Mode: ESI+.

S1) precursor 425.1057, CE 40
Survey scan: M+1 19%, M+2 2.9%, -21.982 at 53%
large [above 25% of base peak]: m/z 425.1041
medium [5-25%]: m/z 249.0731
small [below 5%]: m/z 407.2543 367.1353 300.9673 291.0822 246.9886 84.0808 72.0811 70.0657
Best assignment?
Mass differences fit C6H8O6 to 249.0731. Low-mass fragments fit 84.0808 C5H10N+, 72.0811 C4H10N+, 70.0657 C4H8N+. Commonly read as 84.0808 (lysine or pipecolate immonium), 70.0657 (proline immonium), though other structures fit. Retention time: 311 s.

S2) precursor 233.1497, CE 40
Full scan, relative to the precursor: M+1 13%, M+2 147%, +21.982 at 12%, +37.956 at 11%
large [above 25% of base peak]: m/z 86.0970 [C5H12N+ (C5H9NO4 lost)] 74.0607 [C3H8NO+ (C7H13NO3 lost)]
medium [5-25%]: m/z 233.1507 [precursor] 187.1440 [C9H19N2O2+ (CH2O2 lost)] 174.0663 147.0438 132.1019 [C6H14NO2+ (C4H7NO2 lost)] 103.0017 72.0816 [C4H10N+ (C6H11NO4 lost)] 56.0504 [C3H6N+ (C7H15NO4 lost)]
What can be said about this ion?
Ion C10H21N2O4+, likely [M+H]+ of C10H20N2O4; structure open. Estimated probability 0.91. Retention time: 311 s.
Structure candidates for C10H20N2O4 [M+H]+, most likely first: Threonylleucine, CC(C)CC(NC(=O)C(N)C(C)O)C(=O)O, p=30%; Thr-Ile, CCC(C)C(NC(=O)C(N)C(C)O)C(=O)O, p=10%; none of these, p=60%

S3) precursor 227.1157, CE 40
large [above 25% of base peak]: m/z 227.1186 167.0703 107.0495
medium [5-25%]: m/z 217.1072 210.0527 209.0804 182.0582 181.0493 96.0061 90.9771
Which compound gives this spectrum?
Mass differences fit C2H7N to 182.0582. Low-mass fragments fit 107.0495 C7H7O+. The spectrum may be mixed. Retention time: 312 s.

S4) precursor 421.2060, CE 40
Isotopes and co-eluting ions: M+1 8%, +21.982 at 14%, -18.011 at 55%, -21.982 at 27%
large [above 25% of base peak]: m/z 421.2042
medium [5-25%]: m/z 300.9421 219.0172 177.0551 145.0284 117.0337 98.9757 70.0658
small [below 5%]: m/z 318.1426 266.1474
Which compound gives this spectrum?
Low-mass fragments fit 70.0658 C4H8N+. Commonly read as 70.0658 (proline immonium), though other structures fit. Retention time: 312 s.

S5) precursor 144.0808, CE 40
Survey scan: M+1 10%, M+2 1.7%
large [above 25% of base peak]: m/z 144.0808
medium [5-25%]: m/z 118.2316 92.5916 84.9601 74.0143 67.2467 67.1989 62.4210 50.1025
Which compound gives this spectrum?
Ion formula C10H10N+; adduct and structure open. May be an in-source fragment. Retention time: 312 s.

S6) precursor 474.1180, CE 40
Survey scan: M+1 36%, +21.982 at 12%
large [above 25% of base peak]: m/z 345.1307 [C14H21N2O8+ (C4H3NO2S lost)] 327.0648 [C13H15N2O6S+ (C5H9NO4 lost)] 313.0490 [C12H13N2O6S+ (C6H11NO4 lost)] 242.0484 [C10H12NO4S+] 210.0222 [C9H8NO3S+]
medium [5-25%]: m/z 399.0863 [C16H19N2O8S+ (C2H5NO2 lost)] 224.0381 [C10H10NO3S+] 212.0375 [C9H10NO3S+] 211.0296 182.0270 [C8H8NO2S+]
Which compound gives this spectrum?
Ion C18H24N3O10S+, likely [M+H]+ of C18H23N3O10S; structure open. Estimated probability 0.75. Retention time: 312 s.

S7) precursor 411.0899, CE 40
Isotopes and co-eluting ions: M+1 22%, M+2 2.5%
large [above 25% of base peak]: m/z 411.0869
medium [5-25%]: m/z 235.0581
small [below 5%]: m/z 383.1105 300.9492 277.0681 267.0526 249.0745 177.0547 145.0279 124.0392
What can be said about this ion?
Mass differences fit C6H8O6 to 235.0581. Retention time: 312 s.

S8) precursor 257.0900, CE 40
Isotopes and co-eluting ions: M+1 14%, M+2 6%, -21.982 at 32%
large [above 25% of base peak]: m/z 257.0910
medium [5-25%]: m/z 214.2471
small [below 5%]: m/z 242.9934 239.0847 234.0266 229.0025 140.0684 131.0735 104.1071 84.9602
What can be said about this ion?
Ion formula C12H14N2NaO3+; adduct and structure open. This ion alone may not settle the call. Retention time: 312 s.

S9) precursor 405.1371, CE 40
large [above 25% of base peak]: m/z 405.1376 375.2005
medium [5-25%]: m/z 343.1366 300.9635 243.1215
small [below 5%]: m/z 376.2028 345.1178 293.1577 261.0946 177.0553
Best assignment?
No confident match or formula. The spectrum may be mixed. Retention time: 312 s.

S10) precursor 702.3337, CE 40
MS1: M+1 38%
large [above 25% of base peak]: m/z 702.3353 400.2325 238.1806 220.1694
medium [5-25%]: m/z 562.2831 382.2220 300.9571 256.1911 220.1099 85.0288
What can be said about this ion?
Candidate ion formulas, none certain: C33H52NO15+ (100% of fragment height). Under C33H52NO15+: peaks explained: 400.2325 C20H34NO7+, 382.2220 C20H32NO6+, 256.1911 C14H26NO3+, 238.1806 C14H24NO2+, 220.1694 C14H22NO+, 85.0288 C4H5O2+. Retention time: 312 s.

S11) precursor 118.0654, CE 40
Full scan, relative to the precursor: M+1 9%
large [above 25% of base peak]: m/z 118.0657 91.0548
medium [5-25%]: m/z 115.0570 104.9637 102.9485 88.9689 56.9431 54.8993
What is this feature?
Ion formula C8H8N+; adduct and structure open. A better scan would help confirm this. Retention time: 312 s.

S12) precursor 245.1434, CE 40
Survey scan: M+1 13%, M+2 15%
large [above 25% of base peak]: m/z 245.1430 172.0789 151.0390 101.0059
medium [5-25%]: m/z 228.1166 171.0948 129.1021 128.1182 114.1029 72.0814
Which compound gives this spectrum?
Mass differences fit NH3 to 228.1166. Low-mass fragments fit 128.1182 C6H14N3+, 114.1029 C5H12N3+, 72.0814 C4H10N+. Retention time: 313 s.

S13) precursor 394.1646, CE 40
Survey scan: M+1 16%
large [above 25% of base peak]: m/z 265.1217 [C10H21N2O4S+ (C5H7NO3 lost)] 248.0955 [C10H18NO4S+ (C5H10N2O3 lost)] 230.0843 [C10H16NO3S+ (C5H12N2O4 lost)] 218.0481 [C8H12NO4S+ (C7H16N2O3 lost)] 162.0222 [C5H8NO3S+] 145.0688 [C7H13OS+] 144.0115 [C5H6NO2S+] 116.0167 [C4H6NOS+] 84.0449 [C4H6NO+] 69.0705 [C5H9+]
Which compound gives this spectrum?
Tentatively NC(CCC(=O)NC(CSCCCCCO)C(=O)NCC(=O)O)C(=O)O or a related isomer (C15H27N3O7S, [M+H]+). Estimated probability 0.51. Retention time: 313 s.
Structure candidates for C15H27N3O7S [M+H]+, most likely first: NC(CCC(=O)NC(CSCCCCCO)C(=O)NCC(=O)O)C(=O)O, p=11%; CCCC(O)CSCC(NC(=O)CCC(N)C(=O)O)C(=O)NCC(=O)O, p=6%; none of these, p=83%

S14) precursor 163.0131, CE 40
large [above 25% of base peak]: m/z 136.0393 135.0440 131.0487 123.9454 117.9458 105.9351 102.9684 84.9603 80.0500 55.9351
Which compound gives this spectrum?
No confident match or formula. The spectrum may be mixed. Retention time: 313 s.

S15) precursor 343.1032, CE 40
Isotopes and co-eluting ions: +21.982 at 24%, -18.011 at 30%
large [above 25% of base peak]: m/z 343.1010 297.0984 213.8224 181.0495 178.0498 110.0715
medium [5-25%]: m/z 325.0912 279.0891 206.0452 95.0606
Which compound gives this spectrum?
Mass differences fit CH2O2 to 297.0984, CH2O2 + H2O to 279.0891. Candidate ion formulas, none certain: C16H15N4O5+ (81% of fragment height). The first would be C16H14N4O5 as [M+H]+. Under C16H15N4O5+: assigned ions: 297.0984 C15H13N4O3+, 279.0891 C15H11N4O2+, 206.0452 C10H8NO4+, 181.0495 C9H9O4+, 178.0498 C9H8NO3+, 110.0715 C5H8N3+, 95.0606 C5H7N2+. Retention time: 313 s.

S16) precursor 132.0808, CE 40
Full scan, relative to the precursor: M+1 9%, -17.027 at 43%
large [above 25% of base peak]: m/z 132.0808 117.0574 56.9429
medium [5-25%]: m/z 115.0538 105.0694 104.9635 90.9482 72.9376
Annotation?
Ion formula C9H10N+; adduct and structure open. Retention time: 313 s.

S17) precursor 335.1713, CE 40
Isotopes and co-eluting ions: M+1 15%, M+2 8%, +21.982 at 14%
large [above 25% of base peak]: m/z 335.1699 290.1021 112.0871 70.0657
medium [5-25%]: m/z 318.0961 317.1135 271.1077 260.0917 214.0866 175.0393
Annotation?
Low-mass fragments fit 112.0871 C5H10N3+, 70.0657 C4H8N+. Commonly read as 70.0657 (proline immonium), though other structures fit. Candidate ion formulas, none certain: C16H23N4O4+ (82% of fragment height). Retention time: 313 s.

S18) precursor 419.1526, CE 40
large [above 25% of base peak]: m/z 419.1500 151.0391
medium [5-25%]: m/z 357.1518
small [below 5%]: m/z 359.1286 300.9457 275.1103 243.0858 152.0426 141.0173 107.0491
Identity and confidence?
No annotation. The spectrum may be mixed. Retention time: 313 s.

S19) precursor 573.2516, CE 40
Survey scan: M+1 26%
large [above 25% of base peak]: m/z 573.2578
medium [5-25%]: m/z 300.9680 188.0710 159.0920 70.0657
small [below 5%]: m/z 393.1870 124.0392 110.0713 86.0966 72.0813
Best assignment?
Low-mass fragments fit 159.0920 C10H11N2+, 110.0713 C5H8N3+, 86.0966 C5H12N+, 72.0813 C4H10N+, 70.0657 C4H8N+. Commonly read as 159.0920 (tryptophan immonium), 110.0713 (histidine immonium), 86.0966 (leucine or isoleucine immonium), though other structures fit. Retention time: 313 s.

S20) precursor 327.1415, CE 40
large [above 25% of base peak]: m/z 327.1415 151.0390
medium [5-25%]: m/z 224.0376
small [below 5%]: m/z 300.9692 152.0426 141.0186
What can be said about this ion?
Candidate ion formulas, none certain: C14H24NaO7+ (63% of fragment height). The first would be C14H24O7 as [M+Na]+. The spectrum may be mixed. Retention time: 313 s.

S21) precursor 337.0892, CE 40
large [above 25% of base peak]: m/z 207.0652 [C11H11O4+ (C3H7NaO4 lost)] 175.0390 [C10H7O3+ (C4H11NaO5 lost)] 147.0440 [C9H7O2+ (C5H11NaO6 lost)]
medium [5-25%]: m/z 337.0901 [precursor] 320.1606 131.1292 119.0493 [C8H7O+] 114.1028 91.0547 [C7H7+] 72.0814
What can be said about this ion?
Best ion formula, uncertain: C14H18NaO8+. Estimated probability 0.63. The spectrum may be mixed. Retention time: 314 s.

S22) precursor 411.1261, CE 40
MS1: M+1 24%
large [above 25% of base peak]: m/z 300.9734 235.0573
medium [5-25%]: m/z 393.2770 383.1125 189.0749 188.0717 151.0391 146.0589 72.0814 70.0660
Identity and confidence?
Low-mass fragments fit 72.0814 C4H10N+, 70.0660 C4H8N+. Commonly read as 70.0660 (proline immonium), though other structures fit. Retention time: 314 s.

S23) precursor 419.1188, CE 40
large [above 25% of base peak]: m/z 151.0390 [C8H7O3+]
medium [5-25%]: m/z 359.1299 357.1522 300.9764 275.1104
small [below 5%]: m/z 243.0860 [C11H15O6+ (C6H8O6 lost)] 152.0422 141.0178 85.0290 70.0655
Which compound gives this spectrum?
Ion C17H23O12+, likely [M+H]+ of C17H22O12; structure open. Estimated probability 0.73. The spectrum may be mixed. Retention time: 314 s.

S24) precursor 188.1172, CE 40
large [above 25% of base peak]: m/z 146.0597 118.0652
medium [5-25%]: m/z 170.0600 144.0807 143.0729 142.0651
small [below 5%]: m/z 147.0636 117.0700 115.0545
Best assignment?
Low-mass fragments fit 144.0807 C10H10N+, 142.0651 C10H8N+, 118.0652 C8H8N+. The spectrum may be mixed. Retention time: 314 s.

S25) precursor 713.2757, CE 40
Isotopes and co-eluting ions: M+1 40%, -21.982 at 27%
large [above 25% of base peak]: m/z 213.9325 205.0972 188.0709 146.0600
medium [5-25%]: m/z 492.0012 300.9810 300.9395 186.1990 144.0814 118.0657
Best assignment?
Low-mass fragments fit 144.0814 C10H10N+, 118.0657 C8H8N+. Retention time: 314 s.

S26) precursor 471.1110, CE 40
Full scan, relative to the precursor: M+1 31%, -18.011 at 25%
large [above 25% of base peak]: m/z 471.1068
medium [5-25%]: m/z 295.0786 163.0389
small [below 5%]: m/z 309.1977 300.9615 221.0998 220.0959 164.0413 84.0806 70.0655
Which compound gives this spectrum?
Mass differences fit C6H8O6 to 295.0786. Low-mass fragments fit 84.0806 C5H10N+, 70.0655 C4H8N+. Commonly read as 84.0806 (lysine or pipecolate immonium), 70.0655 (proline immonium), though other structures fit. Retention time: 314 s.

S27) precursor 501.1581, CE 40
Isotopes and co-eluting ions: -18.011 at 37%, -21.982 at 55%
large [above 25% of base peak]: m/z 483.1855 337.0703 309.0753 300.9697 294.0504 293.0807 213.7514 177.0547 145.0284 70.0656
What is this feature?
Mass differences fit C12H20O10 to 177.0547. Low-mass fragments fit 70.0656 C4H8N+. Commonly read as 70.0656 (proline immonium), though other structures fit. Retention time: 314 s.

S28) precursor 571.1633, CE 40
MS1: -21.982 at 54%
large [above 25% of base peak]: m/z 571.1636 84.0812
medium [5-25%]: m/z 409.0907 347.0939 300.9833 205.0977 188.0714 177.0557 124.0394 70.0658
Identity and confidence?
Low-mass fragments fit 84.0812 C5H10N+, 70.0658 C4H8N+. Commonly read as 84.0812 (lysine or pipecolate immonium), 70.0658 (proline immonium), though other structures fit. Retention time: 314 s.

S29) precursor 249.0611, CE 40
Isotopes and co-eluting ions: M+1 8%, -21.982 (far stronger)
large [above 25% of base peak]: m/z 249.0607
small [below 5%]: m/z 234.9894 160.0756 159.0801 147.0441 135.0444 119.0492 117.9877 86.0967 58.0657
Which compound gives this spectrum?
Low-mass fragments fit 58.0657 C3H8N+. Retention time: 314 s.

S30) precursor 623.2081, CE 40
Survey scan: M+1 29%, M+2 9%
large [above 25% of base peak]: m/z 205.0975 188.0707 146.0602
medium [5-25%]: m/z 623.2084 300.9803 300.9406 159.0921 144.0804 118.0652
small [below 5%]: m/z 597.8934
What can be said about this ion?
Candidate ion formulas, none certain: C28H35N2O14+ (85% of fragment height). Under C28H35N2O14+: fragment formulas: 300.9803 C5H5N2O13+, 205.0975 C11H13N2O2+, 188.0707 C11H10NO2+, 159.0921 C10H11N2+, 146.0602 C9H8NO+, 144.0804 C10H10N+, 118.0652 C8H8N+. Retention time: 314 s.

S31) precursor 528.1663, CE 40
large [above 25% of base peak]: m/z 365.1046 [C12H22NaO11+ (C9H9NO2 lost)] 347.0947 [C12H20NaO10+ (C9H11NO3 lost)]
medium [5-25%]: m/z 366.1148 331.0993 [C12H20NaO9+ (C9H11NO4 lost)] 259.0791 [C9H16NaO7+] 203.0529 [C6H12NaO6+] 201.0374 [C6H10NaO6+] 186.0170 [C8H5NNaO3+] 185.0421 [C6H10NaO5+] 169.0473 [C6H10NaO4+]
Annotation?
Ion C21H31NNaO13+, likely [M+Na]+ of C21H31NO13; structure open. A better scan would help confirm this. Estimated probability 0.84. The spectrum may be mixed. Retention time: 315 s.

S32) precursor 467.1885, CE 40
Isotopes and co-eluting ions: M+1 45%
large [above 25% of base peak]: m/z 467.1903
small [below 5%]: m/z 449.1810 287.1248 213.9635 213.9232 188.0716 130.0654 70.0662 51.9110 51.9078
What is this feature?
Mass differences fit H2O to 449.1810, C6H12O6 to 287.1248. Low-mass fragments fit 130.0654 C9H8N+, 70.0662 C4H8N+. Commonly read as 130.0654 (indole methylene), 70.0662 (proline immonium), though other structures fit. Retention time: 315 s.

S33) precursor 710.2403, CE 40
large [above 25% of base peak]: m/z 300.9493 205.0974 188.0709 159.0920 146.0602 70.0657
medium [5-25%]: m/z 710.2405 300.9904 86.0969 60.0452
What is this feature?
Low-mass fragments fit 159.0920 C10H11N2+, 86.0969 C5H12N+, 70.0657 C4H8N+, 60.0452 C2H6NO+. Commonly read as 159.0920 (tryptophan immonium), 86.0969 (leucine or isoleucine immonium), 70.0657 (proline immonium), though other structures fit. The spectrum may be mixed. Retention time: 315 s.

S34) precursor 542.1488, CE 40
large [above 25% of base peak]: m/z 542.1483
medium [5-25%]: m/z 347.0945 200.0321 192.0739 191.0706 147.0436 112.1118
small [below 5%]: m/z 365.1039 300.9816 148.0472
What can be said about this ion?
Low-mass fragments fit 112.1118 C7H14N+. Retention time: 315 s.

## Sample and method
Source: Triticum aestivum
MS platform: Thermo Q Exactive HF-X Orbitrap
Method: positive polarity, C18
Extract: 80% methanol
Material: grain
Strain: Zhengmai 7698
Sample: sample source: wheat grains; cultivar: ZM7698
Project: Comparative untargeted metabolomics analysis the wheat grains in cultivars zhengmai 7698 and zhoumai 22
